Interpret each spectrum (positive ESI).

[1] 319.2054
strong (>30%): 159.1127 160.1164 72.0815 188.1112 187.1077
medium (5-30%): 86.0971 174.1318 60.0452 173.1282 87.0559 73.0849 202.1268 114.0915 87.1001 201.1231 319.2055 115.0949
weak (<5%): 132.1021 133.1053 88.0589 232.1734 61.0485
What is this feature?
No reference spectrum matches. Formula: undetermined. By mass alone: 159.1127 C7H15N2O2+, 114.0915 C6H12NO+, 87.0559 C3H7N2O+, 86.0971 C5H12N+. CE 30.

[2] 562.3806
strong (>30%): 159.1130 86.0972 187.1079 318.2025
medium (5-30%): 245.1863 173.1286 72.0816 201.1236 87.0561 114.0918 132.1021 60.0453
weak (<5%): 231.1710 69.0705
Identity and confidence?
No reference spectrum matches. Formula: undetermined. By mass alone: 173.1286 C8H17N2O2+, 159.1130 C7H15N2O2+, 132.1021 C6H14NO2+, 114.0918 C6H12NO+. CE 30.

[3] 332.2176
strong (>30%): 86.0972 [C5H12N+] 215.1392 [C10H19N2O3+] 219.1341 [C9H19N2O4+] 74.0609 [C3H8NO+]
medium (5-30%): 187.1443 [C9H19N2O2+] 173.1287 [C8H17N2O2+] 332.2180 [C15H30N3O5+ precursor] 142.1229 [C8H16NO+] 201.1236 [C9H17N2O3+] 72.0816 [C4H10N+] 118.0865 [C5H12NO2+] 314.2080 [C15H28N3O4+ (loss of H2O)]
weak (<5%): 69.0707 [C5H9+] 152.1071 [C9H14NO+] 197.1289 101.0716 56.0503 125.1081 183.1131 155.1185 58.0660 84.0451
Which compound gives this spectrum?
Tentatively Ile-Thr-Val, CCC(C)C(N)C(=O)NC(C(=O)NC(C(=O)O)C(C)C)C(C)O or a related isomer (C15H29N3O5, [M+H]+). Class: Polypeptides. Estimated probability 0.52. CE 30.
Candidates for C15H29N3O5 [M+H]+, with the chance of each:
  Ile-Thr-Val, CCC(C)C(N)C(=O)NC(C(=O)NC(C(=O)O)C(C)C)C(C)O: 0.41
  Leu-Thr-Val, CC(C)CC(N)C(=O)NC(C(=O)NC(C(=O)O)C(C)C)C(C)O: 0.07
  other: 0.52

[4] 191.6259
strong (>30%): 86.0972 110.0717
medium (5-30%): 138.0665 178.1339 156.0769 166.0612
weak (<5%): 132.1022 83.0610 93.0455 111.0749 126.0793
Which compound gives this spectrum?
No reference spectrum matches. Formula: undetermined. CE 30.

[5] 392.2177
strong (>30%): 70.0658 [C4H8N+] 279.1332 392.2183 [C20H30N3O5+ precursor]
medium (5-30%): 86.0969 [C5H12N+] 211.1436 [C11H19N2O2+] 183.1488 [C10H19N2O+]
weak (<5%): 245.1110 182.0811 98.0602 136.0752 126.0548 120.0808 165.0549 69.0705
Identity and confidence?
Tentatively Ile-Pro-Tyr, CCC(C)C(N)C(=O)N1CCCC1C(=O)NC(Cc1ccc(O)cc1)C(=O)O or a related isomer (C20H29N3O5, [M+H]+). Class: Carboxylic acids and derivatives. Estimated probability 0.53. CE 30.
Candidates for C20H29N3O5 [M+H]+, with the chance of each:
  Ile-Pro-Tyr, CCC(C)C(N)C(=O)N1CCCC1C(=O)NC(Cc1ccc(O)cc1)C(=O)O: 0.29
  Leu-Pro-Tyr, CC(C)CC(N)C(=O)N1CCCC1C(=O)NC(Cc1ccc(O)cc1)C(=O)O: 0.15
  other: 0.56

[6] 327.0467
strong (>30%): 327.0468 [C13H15N2O4S2+ precursor]
medium (5-30%): 121.0287 [C7H5O2+]
weak (<5%): 190.0498 [C10H8NO3+] 120.0117 [C3H6NO2S+] 138.0551 [C7H8NO2+] 162.0043 [C5H8NOS2+] 72.0452 [C3H6NO+] 104.0170 [C3H6NOS+] 151.9835 [C3H6NO2S2+] 135.9886 [C3H6NOS2+] 146.0600 [C9H8NO+] 174.0553 [C10H8NO2+] 189.1019 [C11H13N2O+] 74.0245 [C2H4NO2+] 120.0443 [C7H6NO+] 224.0374 [C10H10NO3S+] 208.0427 [C10H10NO2S+] 106.0323 [C3H8NOS+] 175.0622 233.0926 [C12H13N2O3+ (loss of CH2OS2)] 119.0493 [C8H7O+] 136.9726 [C3H5O2S2+]
What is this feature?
Likely formula C13H14N2O4S2 ([M+H]+, ion C13H15N2O4S2+). Estimated probability 0.73. CE 30.

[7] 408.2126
strong (>30%): 120.0810 [C8H10N+] 86.0971 [C5H12N+] 233.1648 [C14H21N2O+]
medium (5-30%): 261.1620 408.2136 [C20H30N3O6+ precursor] 148.0607 [C5H10NO4+] 84.0815 [C5H10N+] 129.1023 [C6H13N2O+]
weak (<5%): 85.0846 130.0502 84.0450 385.1076 130.1056
Best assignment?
Likely formula C20H29N3O6 ([M+H]+, ion C20H30N3O6+). Class: Polypeptides. Estimated probability 1.00. CE 30.
Candidates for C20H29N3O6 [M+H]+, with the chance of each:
  Leu-Phe-Glu, CC(C)CC(N)C(=O)NC(Cc1ccccc1)C(=O)NC(CCC(=O)O)C(=O)O: 0.28
  Ile-Phe-Glu, CCC(C)C(N)C(=O)NC(Cc1ccccc1)C(=O)NC(CCC(=O)O)C(=O)O: 0.17
  other: 0.55

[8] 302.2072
strong (>30%): 72.0816 [C4H10N+] 158.0966 [C11H12N+] 171.1130 [C8H15N2O2+] 143.1179 [C7H15N2O+]
medium (5-30%): 203.1394 [C9H19N2O3+ (loss of C5H9NO)] 132.1021 [C6H14NO2+] 86.0971 [C5H12N+] 99.0559 [C4H7N2O+] 168.0808 285.1223 302.2048 [C14H28N3O4+ precursor] 170.0970 [C12H12N+] 185.1078 [C12H13N2+] 144.0809 [C10H10N+] 196.0762 157.1342 [C8H17N2O+] 184.0759
weak (<5%): 145.0610 [C5H9N2O3+] 55.0551 [C4H7+] 257.1494 [C12H21N2O4+ (loss of C2H7N)] 70.0661 170.0600
Annotation?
Likely formula C14H27N3O4 ([M+H]+, ion C14H28N3O4+). Estimated probability 0.79. CE 30.
Candidates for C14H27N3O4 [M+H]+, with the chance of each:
  Val-Ala-Ile, CCC(C)C(NC(=O)C(C)NC(=O)C(N)C(C)C)C(=O)O: 0.21
  Val-Ala-Leu, CC(C)CC(NC(=O)C(C)NC(=O)C(N)C(C)C)C(=O)O: 0.13
  Gly-Ile-Ile, CCC(C)C(NC(=O)C(NC(=O)CN)C(C)CC)C(=O)O: 0.08
  Ala-Val-Ile, CCC(C)C(NC(=O)C(NC(=O)C(C)N)C(C)C)C(=O)O: 0.04
  other: 0.54

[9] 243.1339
strong (>30%): 86.0972 [C5H12N+] 197.1286 [C10H17N2O2+ (loss of CH2O2)] 84.0452 [C4H6NO+] 132.1021 [C6H14NO2+] 129.0661 [C5H9N2O2+]
medium (5-30%): 243.1340 [C11H19N2O4+ precursor] 69.0708 [C5H9+]
weak (<5%): 169.1332 225.1239 141.0659
Identity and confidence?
Likely formula C11H18N2O4 ([M+H]+, ion C11H19N2O4+). Class: Carboxylic acids and derivatives. Estimated probability 0.84. CE 30.
Candidates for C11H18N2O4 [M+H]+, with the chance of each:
  3-(5-butan-2-yl-3,6-dioxopiperazin-2-yl)propanoic acid, CCC(C)C1NC(=O)C(CCC(=O)O)NC1=O: 0.07
  PyroglutamylIsoleucine, CCC(C)C(NC(=O)C1CCC(=O)N1)C(=O)O: 0.06
  Pyroglutamylleucine, CC(C)CC(NC(=O)C1CCC(=O)N1)C(=O)O: 0.05
  other: 0.82

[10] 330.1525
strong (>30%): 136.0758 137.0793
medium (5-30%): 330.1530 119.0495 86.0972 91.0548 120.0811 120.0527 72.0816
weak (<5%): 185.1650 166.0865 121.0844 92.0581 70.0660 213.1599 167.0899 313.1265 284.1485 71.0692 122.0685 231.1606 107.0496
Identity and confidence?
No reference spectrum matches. Formula: undetermined. By mass alone: 136.0758 C8H10NO+, 120.0811 C8H10N+, 91.0548 C7H7+. CE 30.

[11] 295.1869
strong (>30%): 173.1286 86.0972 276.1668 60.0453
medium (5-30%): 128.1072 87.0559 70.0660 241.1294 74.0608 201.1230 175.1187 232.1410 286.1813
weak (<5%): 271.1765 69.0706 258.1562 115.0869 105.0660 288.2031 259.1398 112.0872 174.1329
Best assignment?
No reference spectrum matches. Formula: undetermined. By mass alone: 173.1286 C8H17N2O2+, 128.1072 C7H14NO+, 87.0559 C3H7N2O+. CE 30.

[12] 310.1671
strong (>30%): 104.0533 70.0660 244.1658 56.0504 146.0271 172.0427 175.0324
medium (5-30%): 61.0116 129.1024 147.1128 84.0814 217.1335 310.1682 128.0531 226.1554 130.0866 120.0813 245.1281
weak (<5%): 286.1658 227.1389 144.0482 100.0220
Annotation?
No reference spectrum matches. Formula: undetermined. By mass alone: 130.0866 C6H12NO2+, 129.1024 C6H13N2O+, 120.0813 C8H10N+. CE 30.

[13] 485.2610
strong (>30%): 243.1339 [C11H19N2O4+] 86.0971 [C5H12N+] 132.1019 [C6H14NO2+] 197.1284 [C10H17N2O2+] 84.0450 [C4H6NO+]
medium (5-30%): 129.0659 [C5H9N2O2+]
weak (<5%): 141.0661 [C6H9N2O2+] 225.1236 [C11H17N2O3+] 243.1135
Which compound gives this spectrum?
Tentative composition C22H37N4O8+. Class: Carboxylic acids and derivatives. Estimated probability 0.90. CE 30.

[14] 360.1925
strong (>30%): 70.0660 [C4H8N+] 360.1923 [C19H26N3O4+ precursor] 263.1392 [C14H19N2O3+ (loss of C5H7NO)]
medium (5-30%): 98.0606 [C5H8NO+]
weak (<5%): 126.0553 [C6H8NO2+] 229.1549 [C11H21N2O3+] 217.1339 104.0535 245.1288 120.0812 86.0972 116.0710 166.0866 195.1132 167.1185
Annotation?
[M+H]+ of C19H25N3O4; probably Pro-Pro-Phe, O=C(O)C(Cc1ccccc1)NC(=O)C1CCCN1C(=O)C1CCCN1 or a near isomer. Class: Polypeptides. Estimated probability 0.72. CE 30.
Candidates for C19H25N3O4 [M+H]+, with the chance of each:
  Pro-Pro-Phe, O=C(O)C(Cc1ccccc1)NC(=O)C1CCCN1C(=O)C1CCCN1: 0.72
  other: 0.28

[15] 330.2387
strong (>30%): 86.0970 [C5H12N+] 185.1647 [C10H21N2O+] 213.1596 [C11H21N2O2+] 72.0816 [C4H10N+]
medium (5-30%): 217.1548 [C10H21N2O3+] 330.2379 [C16H32N3O4+ precursor]
weak (<5%): 69.0707 118.0868
What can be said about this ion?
Likely formula C16H31N3O4 ([M+H]+, ion C16H32N3O4+). Estimated probability 0.99. CE 30.
Candidates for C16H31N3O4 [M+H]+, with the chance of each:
  Leu-Val-Val, CC(C)CC(N)C(=O)NC(C(=O)NC(C(=O)O)C(C)C)C(C)C: 0.11
  Ile-Val-Val, CCC(C)C(N)C(=O)NC(C(=O)NC(C(=O)O)C(C)C)C(C)C: 0.05
  Val-Ile-Val, CCC(C)C(NC(=O)C(N)C(C)C)C(=O)NC(C(=O)O)C(C)C: 0.05
  Val-Leu-Val, CC(C)CC(NC(=O)C(N)C(C)C)C(=O)NC(C(=O)O)C(C)C: 0.03
  other: 0.76
